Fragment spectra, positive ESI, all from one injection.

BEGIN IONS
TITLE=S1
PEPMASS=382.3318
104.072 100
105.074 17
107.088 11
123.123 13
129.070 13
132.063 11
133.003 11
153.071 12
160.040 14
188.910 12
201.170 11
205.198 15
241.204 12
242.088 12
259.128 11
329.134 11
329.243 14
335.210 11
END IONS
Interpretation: Ion formula probably C23H44NO3+. RT 8.7 min.

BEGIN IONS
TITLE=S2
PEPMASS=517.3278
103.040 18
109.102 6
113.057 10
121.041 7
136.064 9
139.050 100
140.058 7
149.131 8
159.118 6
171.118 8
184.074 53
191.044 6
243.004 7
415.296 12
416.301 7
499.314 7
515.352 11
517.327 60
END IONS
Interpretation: Fragments with one fitting formula: 159.118 C12H15+. RT 8.7 min.

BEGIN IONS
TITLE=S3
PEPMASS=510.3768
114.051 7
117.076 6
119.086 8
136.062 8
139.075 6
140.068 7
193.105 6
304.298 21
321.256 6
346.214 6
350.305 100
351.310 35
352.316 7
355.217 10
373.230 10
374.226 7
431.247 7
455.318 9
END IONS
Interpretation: Fragments with one fitting formula: 119.086 C9H11+. RT 8.7 min.

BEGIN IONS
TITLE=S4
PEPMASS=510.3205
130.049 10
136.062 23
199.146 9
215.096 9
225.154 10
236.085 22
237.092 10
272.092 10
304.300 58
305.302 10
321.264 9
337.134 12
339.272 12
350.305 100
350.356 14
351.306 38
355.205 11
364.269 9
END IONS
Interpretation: Ion formula probably C28H48NO5S+. A better scan would help confirm this. RT 8.8 min.
Possible structures for C28H49NO6S [M+H-H2O]+ (probability): CC(CCC(=O)NC(C)(C)CS(=O)(=O)O)C1CCC2C3CCC4CC(O)CCC4(C)C3CC(O)C12C, p=16% | CC(CCC(=O)NCC(C)(C)S(=O)(=O)O)C1CCC2C3CCC4CC(O)CCC4(C)C3CC(O)C12C (in silico), p=10% | other, p=74%
Peak formulas, by exact mass: 130.049 C5H8NO3+ | 136.062 C4H10NO4+ | 237.092 C16H13O2+ | 304.300 C21H38N+ | 321.264 C17H37O5+ | 339.272 C21H39OS+ | 350.305 C22H40NO2+ | 364.269 C22H38NOS+

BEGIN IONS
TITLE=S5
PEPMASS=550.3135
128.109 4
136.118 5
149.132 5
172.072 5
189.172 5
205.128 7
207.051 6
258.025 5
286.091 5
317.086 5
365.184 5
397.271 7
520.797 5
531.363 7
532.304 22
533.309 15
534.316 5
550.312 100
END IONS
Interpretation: Likely formula C31H45NO6 ([M+Na]+, ion C31H45NNaO6+). Likely class: Steroids and steroid derivatives. A better scan would help confirm this. RT 8.8 min.
Possible structures for C31H45NO6 [M+Na]+ (probability): CC(CCC(=O)Nc1ccc(O)c(C(=O)O)c1)C1CCC2C3CCC4CC(O)CCC4(C)C3CC(O)C12C (in silico), p=13% | CC(CCC(=O)Nc1ccc(O)c(C(=O)O)c1)C1CCC2C3C(O)CC4CC(O)CCC4(C)C3CCC12C, p=4% | other, p=83%
Peak formulas, by exact mass: 149.132 C11H17+ | 172.072 C9H11NNaO+ | 532.304 C31H43NNaO5+ (H2O lost) | 550.312 C31H45NNaO6+ precursor

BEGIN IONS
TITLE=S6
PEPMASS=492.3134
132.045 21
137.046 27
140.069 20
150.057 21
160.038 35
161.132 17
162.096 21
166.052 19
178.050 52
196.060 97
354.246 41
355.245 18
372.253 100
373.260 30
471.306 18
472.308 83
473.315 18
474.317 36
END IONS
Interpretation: Mass differences fit HF to 472.308. Fragments with one fitting formula: 161.132 C12H17+. RT 8.8 min.

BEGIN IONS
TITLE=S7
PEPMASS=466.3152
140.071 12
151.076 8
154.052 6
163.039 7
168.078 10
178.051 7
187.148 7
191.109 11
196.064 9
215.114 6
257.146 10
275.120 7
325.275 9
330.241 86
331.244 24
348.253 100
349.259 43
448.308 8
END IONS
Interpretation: Ion formula probably C26H44NO6+. RT 8.9 min.
Peak formulas, by exact mass: 140.071 C7H10NO2+ | 151.076 C9H11O2+ | 163.039 C9H7O3+ | 178.051 C9H8NO3+ | 187.148 C14H19+ | 325.275 C20H37O3+ | 330.241 C21H32NO2+ | 348.253 C21H34NO3+ | 448.308 C26H42NO5+ (H2O lost)

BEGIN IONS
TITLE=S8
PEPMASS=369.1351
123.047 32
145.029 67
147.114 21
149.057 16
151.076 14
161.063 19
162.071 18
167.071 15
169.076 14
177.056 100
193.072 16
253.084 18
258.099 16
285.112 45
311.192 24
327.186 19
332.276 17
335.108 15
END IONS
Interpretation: Likely formula C21H20O6 ([M+H]+, ion C21H21O6+). Some main peaks are unassigned, so the spectrum may be mixed. RT 9.0 min.

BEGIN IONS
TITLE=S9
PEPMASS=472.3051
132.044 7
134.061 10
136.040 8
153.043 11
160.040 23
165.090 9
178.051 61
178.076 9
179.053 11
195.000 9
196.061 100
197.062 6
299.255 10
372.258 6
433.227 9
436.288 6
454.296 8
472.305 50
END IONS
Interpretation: Ion formula probably C28H42NO5+. A better scan would help confirm this. RT 9.1 min.
Peak formulas, by exact mass: 132.044 C8H6NO+ | 134.061 C8H8NO+ | 136.040 C7H6NO2+ | 160.040 C9H6NO2+ | 165.090 C10H13O2+ | 178.051 C9H8NO3+ | 196.061 C9H10NO4+ | 454.296 C28H40NO4+ (H2O lost) | 472.305 C28H42NO5+ precursor

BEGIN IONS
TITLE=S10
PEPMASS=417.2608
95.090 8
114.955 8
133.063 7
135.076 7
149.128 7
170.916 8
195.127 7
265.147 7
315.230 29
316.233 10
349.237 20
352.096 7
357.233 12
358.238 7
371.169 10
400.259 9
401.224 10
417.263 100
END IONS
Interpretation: Ion formula probably C23H38NaO5+. A better scan would help confirm this. RT 9.1 min.

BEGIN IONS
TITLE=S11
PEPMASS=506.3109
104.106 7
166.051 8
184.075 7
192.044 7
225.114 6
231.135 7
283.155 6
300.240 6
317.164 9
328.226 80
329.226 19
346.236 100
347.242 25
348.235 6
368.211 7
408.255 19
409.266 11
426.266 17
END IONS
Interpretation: Ion formula probably C28H44NO7+. RT 9.3 min.
Peak formulas, by exact mass: 104.106 C5H14NO+ | 166.051 C8H8NO3+ | 184.075 C12H10NO+ | 225.114 C12H17O4+ | 283.155 C15H23O5+ | 328.226 C21H30NO2+ | 329.226 C25H29+ | 346.236 C21H32NO3+ | 408.255 C26H34NO3+ (C2H10O4 lost) | 426.266 C26H36NO4+ (C2H8O3 lost)

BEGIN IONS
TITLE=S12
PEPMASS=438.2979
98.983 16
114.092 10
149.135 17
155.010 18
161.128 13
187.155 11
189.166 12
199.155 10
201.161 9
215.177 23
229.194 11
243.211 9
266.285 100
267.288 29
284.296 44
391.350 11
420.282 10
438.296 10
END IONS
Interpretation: A weak lead: LPE O-16:1, C21H44NO6P, [M+H]+. RT 9.4 min.
Peak formulas, by exact mass: 114.092 C6H12NO+ | 155.010 C3H8O5P+ | 229.194 C17H25+ | 243.211 C18H27+ | 266.285 C18H36N+ | 284.296 C18H38NO+ | 438.296 C21H45NO6P+ precursor

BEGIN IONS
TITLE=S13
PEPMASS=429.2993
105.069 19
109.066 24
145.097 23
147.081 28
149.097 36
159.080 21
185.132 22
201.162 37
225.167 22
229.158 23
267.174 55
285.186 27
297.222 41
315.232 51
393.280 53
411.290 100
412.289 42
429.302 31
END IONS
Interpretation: Likely formula C27H40O4 ([M+H]+, ion C27H41O4+). RT 9.4 min.
Peak formulas, by exact mass: 105.069 C8H9+ | 109.066 C7H9O+ | 147.081 C10H11O+ | 149.097 C10H13O+ | 159.080 C11H11O+ | 185.132 C14H17+ | 229.158 C16H21O+ | 267.174 C19H23O+ | 285.186 C19H25O2+ | 297.222 C21H29O+ | 315.232 C21H31O2+ | 393.280 C27H37O2+ (2 H2O lost) | 411.290 C27H39O3+ (H2O lost) | 429.302 C27H41O4+ precursor

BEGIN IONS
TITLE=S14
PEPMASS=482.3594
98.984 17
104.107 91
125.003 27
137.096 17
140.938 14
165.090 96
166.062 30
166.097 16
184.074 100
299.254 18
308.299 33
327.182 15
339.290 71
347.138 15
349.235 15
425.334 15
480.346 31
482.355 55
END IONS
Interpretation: Fragments with one fitting formula: 104.107 C5H14NO+. Possible markers: 104.107 (choline). Candidate ion formulas, none certain: C24H53NO6P+ 0.32. RT 9.4 min.

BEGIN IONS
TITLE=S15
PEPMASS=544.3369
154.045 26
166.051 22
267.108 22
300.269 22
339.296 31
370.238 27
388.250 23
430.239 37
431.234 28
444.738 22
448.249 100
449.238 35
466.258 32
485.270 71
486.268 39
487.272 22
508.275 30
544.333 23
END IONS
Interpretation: Ion formula C26H52NNaO7P+; adduct and structure open. A better scan would help confirm this. RT 9.4 min.

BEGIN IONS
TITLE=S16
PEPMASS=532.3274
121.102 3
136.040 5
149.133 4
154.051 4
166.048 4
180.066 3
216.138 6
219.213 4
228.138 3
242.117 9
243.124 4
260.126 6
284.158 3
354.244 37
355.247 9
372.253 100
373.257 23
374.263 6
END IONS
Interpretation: Candidate ion formulas, none certain: C30H46NO7+ 0.51. Assuming C30H46NO7+: fragment formulas: 372.253 C23H34NO3+, 354.244 C23H32NO2+, 243.124 C12H19O5+, 242.117 C15H16NO2+, 216.138 C14H18NO+, 149.133 C11H17+, 136.040 C7H6NO2+. RT 9.6 min.

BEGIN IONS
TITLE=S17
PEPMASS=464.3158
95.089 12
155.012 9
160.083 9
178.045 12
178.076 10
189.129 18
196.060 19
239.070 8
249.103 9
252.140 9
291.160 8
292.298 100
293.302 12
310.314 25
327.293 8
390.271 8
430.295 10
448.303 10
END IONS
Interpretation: A weak lead: LPE O-18:2, C23H46NO6P, [M+H]+. A better scan would help confirm this. RT 9.6 min.
Peak formulas, by exact mass: 292.298 C20H38N+

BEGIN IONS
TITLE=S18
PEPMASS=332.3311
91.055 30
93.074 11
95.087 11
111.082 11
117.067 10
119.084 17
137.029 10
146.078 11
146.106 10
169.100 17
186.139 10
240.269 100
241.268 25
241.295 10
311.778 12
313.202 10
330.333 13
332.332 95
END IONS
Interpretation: Tentatively Benzyl-dimethyl-tetradecylammonium, CCCCCCCCCCCCCC[N+](C)(C)Cc1ccccc1 or a related isomer (C23H42N, [M]+). RT 9.6 min.

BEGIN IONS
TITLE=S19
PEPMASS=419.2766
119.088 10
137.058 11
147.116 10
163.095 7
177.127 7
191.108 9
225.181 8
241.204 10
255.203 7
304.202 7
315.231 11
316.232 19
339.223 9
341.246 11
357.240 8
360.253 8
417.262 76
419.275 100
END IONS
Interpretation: Not annotated. RT 9.8 min.

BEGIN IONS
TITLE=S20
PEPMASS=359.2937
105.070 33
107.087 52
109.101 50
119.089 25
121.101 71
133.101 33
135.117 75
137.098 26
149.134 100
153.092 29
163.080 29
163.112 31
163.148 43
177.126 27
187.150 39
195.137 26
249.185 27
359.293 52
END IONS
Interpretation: Ion formula C24H39O2+; adduct and structure open. Likely class: Steroids and steroid derivatives. RT 9.8 min.
Peak formulas, by exact mass: 105.070 C8H9+ | 107.087 C8H11+ | 109.101 C8H13+ | 121.101 C9H13+ | 133.101 C10H13+ | 135.117 C10H15+ | 153.092 C9H13O2+ | 163.112 C11H15O+ | 163.148 C12H19+ | 195.137 C12H19O2+ | 249.185 C16H25O2+ | 359.293 C24H39O2+ precursor

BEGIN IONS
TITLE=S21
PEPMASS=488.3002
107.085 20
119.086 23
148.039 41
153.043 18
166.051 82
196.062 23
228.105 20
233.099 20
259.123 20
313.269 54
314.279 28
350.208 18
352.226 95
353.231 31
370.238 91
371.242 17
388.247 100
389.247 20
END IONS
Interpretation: Ion formula probably C28H42NO6+. RT 9.9 min.
Peak formulas, by exact mass: 107.085 C8H11+ | 119.086 C9H11+ | 148.039 C8H6NO2+ | 166.051 C8H8NO3+ | 196.062 C9H10NO4+ | 352.226 C23H30NO2+ | 370.238 C23H32NO3+ | 388.247 C23H34NO4+

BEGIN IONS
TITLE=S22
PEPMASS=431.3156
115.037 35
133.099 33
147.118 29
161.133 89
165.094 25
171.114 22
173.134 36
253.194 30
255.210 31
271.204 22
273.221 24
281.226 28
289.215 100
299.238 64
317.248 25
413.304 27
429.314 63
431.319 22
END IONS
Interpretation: [M+H]+ of C27H42O4; probably Hecogenin, CC1CCC2(OC1)OC1CC3C4CCC5CC(O)CCC5(C)C4CC(=O)C3(C)C1C2C or a near isomer. RT 9.9 min.

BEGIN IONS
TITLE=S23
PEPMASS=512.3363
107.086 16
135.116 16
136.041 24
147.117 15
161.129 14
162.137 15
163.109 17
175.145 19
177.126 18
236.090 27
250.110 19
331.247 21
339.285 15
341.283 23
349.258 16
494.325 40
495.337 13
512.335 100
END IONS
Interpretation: Likely formula C31H45NO5 ([M+H]+, ion C31H46NO5+). Likely class: Steroids and steroid derivatives. A better scan would help confirm this. RT 9.9 min.
Possible structures for C31H45NO5 [M+H]+ (probability): CC(CCC(=O)Nc1ccc(O)c(C(=O)O)c1)C1CCC2C3CCC4CC(O)CCC4(C)C3CCC12C (in silico), p=14% | CC(CCC(=O)Nc1ccc(O)c(C(=O)O)c1)C1CCC2C3C(O)CC4CCCCC4(C)C3CCC12C, p=5% | other, p=81%
Peak formulas, by exact mass: 107.086 C8H11+ | 135.116 C10H15+ | 147.117 C11H15+ | 177.126 C12H17O+ | 236.090 C12H14NO4+ | 331.247 C18H35O5+ | 341.283 C24H37O+ | 494.325 C31H44NO4+ (H2O lost) | 512.335 C31H46NO5+ precursor

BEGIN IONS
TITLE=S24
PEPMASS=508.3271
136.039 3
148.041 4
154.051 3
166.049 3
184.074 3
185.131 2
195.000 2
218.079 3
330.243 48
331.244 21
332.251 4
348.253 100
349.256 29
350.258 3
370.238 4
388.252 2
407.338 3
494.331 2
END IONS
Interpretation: Ion formula probably C28H46NO7+. RT 10.0 min.
Peak formulas, by exact mass: 330.243 C21H32NO2+ | 348.253 C21H34NO3+

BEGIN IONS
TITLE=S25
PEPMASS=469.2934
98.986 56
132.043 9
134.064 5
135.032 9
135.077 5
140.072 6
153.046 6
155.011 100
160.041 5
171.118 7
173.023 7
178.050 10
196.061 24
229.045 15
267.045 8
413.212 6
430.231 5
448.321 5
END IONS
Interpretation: A weak lead: LPG O-16:1, C22H45O8P, [M+H]+. A better scan would help confirm this. RT 10.0 min.
Peak formulas, by exact mass: 155.011 C3H8O5P+ | 171.118 C13H15+

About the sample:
Sample origin: Homo sapiens
Acquired on: maXis
Study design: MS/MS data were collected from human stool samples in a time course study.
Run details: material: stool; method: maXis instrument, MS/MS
Data set: Human Stool Study from Human Stool
Keywords: Human, Time Course, Stool
